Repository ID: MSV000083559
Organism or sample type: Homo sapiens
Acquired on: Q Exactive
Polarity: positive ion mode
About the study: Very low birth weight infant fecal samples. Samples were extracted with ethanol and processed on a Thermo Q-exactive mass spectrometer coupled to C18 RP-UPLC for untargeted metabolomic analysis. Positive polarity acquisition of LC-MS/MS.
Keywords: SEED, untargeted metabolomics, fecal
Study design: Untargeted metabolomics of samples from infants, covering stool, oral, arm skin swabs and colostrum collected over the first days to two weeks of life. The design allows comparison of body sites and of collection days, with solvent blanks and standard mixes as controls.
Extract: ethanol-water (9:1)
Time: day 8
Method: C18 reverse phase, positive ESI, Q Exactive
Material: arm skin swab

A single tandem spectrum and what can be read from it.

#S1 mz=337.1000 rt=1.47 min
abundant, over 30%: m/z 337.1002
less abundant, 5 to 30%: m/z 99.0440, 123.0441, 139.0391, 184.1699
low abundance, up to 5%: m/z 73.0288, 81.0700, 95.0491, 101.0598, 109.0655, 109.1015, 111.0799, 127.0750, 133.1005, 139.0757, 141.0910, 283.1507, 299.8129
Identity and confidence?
Low-mass fragments fit 133.1005 C10H13+, 109.1015 C8H13+, 109.0655 C7H9O+, 81.0700 C6H9+, 73.0288 C3H5O2+. No formula scored well. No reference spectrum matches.
